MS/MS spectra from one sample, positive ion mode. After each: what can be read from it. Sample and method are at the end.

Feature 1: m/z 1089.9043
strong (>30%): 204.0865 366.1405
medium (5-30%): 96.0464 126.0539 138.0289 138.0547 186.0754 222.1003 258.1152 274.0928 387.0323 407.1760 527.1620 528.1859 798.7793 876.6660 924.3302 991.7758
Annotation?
Small ions: 138.0289 C5H4N3O2+. No formula scored well. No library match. Elutes at 14 s.

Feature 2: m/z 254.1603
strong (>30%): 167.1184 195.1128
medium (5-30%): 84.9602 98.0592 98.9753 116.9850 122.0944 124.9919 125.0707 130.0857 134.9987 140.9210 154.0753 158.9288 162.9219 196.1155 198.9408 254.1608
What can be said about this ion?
Likely formula C11H19N5O2 ([M+H]+, ion C11H20N5O2+). This scan alone may not settle the call. Elutes at 18 s.
Peaks: 254.1608 C11H20N5O2+ (precursor) | 195.1128 C10H15N2O2+ (CH5N3 lost) | 167.1184 C9H15N2O+ (C2H5N3O lost) | 130.0857 C6H12NO2+ (C5H8N4 lost) | 125.0707 C6H9N2O+ (C5H11N3O lost) | 98.0592 C5H8NO+ (C6H12N4O lost)
Structure candidates for C11H19N5O2 [M+H]+, most likely first: Verpacamide A, NC(N)=NCCCC1NC(=O)C2CCCN2C1=O: 28% | something else: 72%

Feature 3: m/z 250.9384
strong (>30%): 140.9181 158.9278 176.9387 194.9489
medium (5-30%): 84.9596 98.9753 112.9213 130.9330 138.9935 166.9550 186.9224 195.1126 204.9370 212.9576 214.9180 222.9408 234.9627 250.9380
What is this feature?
Reads as inorganic or metal-containing ion. Elutes at 20 s.

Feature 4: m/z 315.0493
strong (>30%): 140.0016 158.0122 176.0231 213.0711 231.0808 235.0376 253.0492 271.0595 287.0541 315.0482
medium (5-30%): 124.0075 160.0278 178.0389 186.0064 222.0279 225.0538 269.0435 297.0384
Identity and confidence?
Tentative composition C16H11O7+. This scan alone may not settle the call. Elutes at 24 s.

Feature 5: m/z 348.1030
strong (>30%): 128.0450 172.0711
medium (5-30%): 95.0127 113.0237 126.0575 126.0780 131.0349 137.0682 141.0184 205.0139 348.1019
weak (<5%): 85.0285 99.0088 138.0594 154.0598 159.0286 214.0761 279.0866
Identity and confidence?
[M+H]+ of C12H17N3O9; probably Cc1ncc([N+](=O)[O-])n1CCOC1OC(C(=O)O)C(O)C(O)C1O or a near isomer. Elutes at 24 s.
Peaks: 348.1019 C12H18N3O9+ (precursor) | 172.0711 C6H10N3O3+ (C6H8O6 lost) | 159.0286 C6H7O5+ (C6H11N3O4 lost) | 154.0598 C6H8N3O2+ (C6H10O7 lost) | 141.0184 C6H5O4+ | 128.0450 C4H6N3O2+ | 113.0237 C5H5O3+ | 95.0127 C5H3O2+ | 85.0285 C4H5O2+
Structure candidates for C12H17N3O9 [M+H]+, most likely first: Cc1ncc([N+](=O)[O-])n1CCOC1OC(C(=O)O)C(O)C(O)C1O: 75% | something else: 25%

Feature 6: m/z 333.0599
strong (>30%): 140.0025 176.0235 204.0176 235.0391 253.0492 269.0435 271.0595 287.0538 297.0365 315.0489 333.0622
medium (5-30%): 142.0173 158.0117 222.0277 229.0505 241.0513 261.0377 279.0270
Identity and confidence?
Precursor loses H2O to 315.0489, CH2O2 to 287.0538, CH2O2 + H2O to 269.0435, C5H7NO3 to 204.0176. Formula candidates: C10H14N4O7P+, score 0.12. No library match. Elutes at 26 s.

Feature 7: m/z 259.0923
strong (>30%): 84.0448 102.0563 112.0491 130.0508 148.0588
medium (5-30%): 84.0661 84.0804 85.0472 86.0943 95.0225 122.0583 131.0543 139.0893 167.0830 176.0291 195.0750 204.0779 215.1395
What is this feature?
Tentative composition C10H15N2O6+. This scan alone may not settle the call. Elutes at 26 s.

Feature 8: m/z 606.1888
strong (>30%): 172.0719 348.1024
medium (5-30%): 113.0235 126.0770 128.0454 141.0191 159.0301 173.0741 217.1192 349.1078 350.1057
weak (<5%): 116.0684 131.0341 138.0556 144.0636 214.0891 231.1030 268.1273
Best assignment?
Small ions: 141.0191 C6H5O4+, 113.0235 C5H5O3+. No formula scored well. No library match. Elutes at 29 s.

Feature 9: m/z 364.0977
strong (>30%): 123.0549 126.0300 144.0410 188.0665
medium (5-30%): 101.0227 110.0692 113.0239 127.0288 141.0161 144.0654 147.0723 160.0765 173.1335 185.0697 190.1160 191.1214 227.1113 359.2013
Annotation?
Likely formula C12H17N3O10 ([M+H]+, ion C12H18N3O10+). Elutes at 32 s.
Peaks: 188.0665 C6H10N3O4+ (C6H8O6 lost) | 185.0697 C11H9N2O+ (CH9NO9 lost) | 160.0765 C10H10NO+ | 144.0654 C6H10NO3+ | 144.0410 C4H6N3O3+ | 141.0161 C4H3N3O3+• | 126.0300 C4H4N3O2+ | 123.0549 C6H7N2O+ | 113.0239 C5H5O3+ | 101.0227 C4H5O3+
Structure candidates for C12H17N3O10 [M+H]+, most likely first: O=C(O)C1OC(OCCn2c([N+](=O)[O-])cnc2CO)C(O)C(O)C1O: 40% | O=C(O)C1OC(OCc2ncc([N+](=O)[O-])n2CCO)C(O)C(O)C1O (in silico): 6% | something else: 54%

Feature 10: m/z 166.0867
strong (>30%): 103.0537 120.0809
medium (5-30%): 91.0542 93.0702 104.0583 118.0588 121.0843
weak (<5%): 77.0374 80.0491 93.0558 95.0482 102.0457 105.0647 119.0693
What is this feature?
Tentatively Phenylalanine, NC(Cc1ccccc1)C(=O)O (C9H11NO2, [M+H]+). Elutes at 33 s.
Peaks: 120.0809 C8H10N+ (CH2O2 lost) | 103.0537 C8H7+ (CH5NO2 lost) | 93.0702 C7H9+ (C2H3NO2 lost) | 91.0542 C7H7+ (C2H5NO2 lost) | 77.0374 C6H5+ (C3H7NO2 lost)
Structure candidates for C9H11NO2 [M+H]+, most likely first: Phenylalanine, NC(Cc1ccccc1)C(=O)O: 66% | something else: 34%

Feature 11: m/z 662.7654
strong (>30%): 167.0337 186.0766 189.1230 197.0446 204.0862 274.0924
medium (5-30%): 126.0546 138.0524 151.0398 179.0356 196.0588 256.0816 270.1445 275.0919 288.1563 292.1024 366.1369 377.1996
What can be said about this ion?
No formula scored well. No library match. Elutes at 33 s.

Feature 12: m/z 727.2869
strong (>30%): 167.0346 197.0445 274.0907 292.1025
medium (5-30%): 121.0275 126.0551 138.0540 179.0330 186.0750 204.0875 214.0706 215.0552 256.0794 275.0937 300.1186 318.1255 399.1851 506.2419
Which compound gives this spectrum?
Formula candidates: C28H47N4O18+, score 0.10. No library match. Elutes at 38 s.

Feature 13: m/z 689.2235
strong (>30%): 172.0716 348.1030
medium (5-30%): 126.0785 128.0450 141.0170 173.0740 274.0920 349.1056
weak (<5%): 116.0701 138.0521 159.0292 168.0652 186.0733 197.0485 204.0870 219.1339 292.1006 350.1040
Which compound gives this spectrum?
Tentative composition C25H41N2O20+. This scan alone may not settle the call. Elutes at 45 s.
Peaks: 348.1030 C24H14NO2+ | 292.1006 C11H18NO8+ | 274.0920 C11H16NO7+ | 204.0870 C8H14NO5+ | 159.0292 C6H7O5+ | 141.0170 C6H5O4+

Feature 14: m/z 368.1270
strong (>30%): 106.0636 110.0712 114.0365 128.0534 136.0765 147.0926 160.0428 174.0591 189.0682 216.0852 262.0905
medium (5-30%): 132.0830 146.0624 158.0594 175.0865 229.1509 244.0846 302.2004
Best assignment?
Likely formula C16H21N3O5S ([M+H]+, ion C16H22N3O5S+). Elutes at 46 s.
Peaks: 262.0905 C14H16NO2S+ (C2H6N2O3 lost) | 244.0846 C13H12N2O3+• | 189.0682 C7H13N2O2S+ (C9H9NO3 lost) | 175.0865 C10H11N2O+ (C6H11NO4S lost) | 174.0591 C7H12NO2S+ (C9H10N2O3 lost) | 160.0428 C6H10NO2S+ | 158.0594 C10H8NO+ | 147.0926 C9H11N2+ | 146.0624 C6H12NOS+ | 136.0765 C8H10NO+ | 132.0830 C6H14NS+ | 128.0534 C6H10NS+ | 114.0365 C5H8NS+ | 110.0712 C5H8N3+
Structure candidates for C16H21N3O5S [M+H]+, most likely first: CC1(C)SC(C(NC(=O)C(N)c2ccccc2)C(=O)O)NC1C(=O)O: 48% | something else: 52%

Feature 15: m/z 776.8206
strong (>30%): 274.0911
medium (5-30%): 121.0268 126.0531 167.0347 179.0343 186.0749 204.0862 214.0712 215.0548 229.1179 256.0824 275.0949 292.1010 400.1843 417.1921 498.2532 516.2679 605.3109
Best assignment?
No formula scored well. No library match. Elutes at 52 s.

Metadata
Source: Mus musculus
Mass spectrometer: impact
Study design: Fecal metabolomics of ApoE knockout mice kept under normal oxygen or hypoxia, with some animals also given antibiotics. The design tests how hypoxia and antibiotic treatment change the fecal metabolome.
Genotype: ApoE knockout
Material: feces
Project: ApoE-Knockout Mice Hypoxia Antibiotics
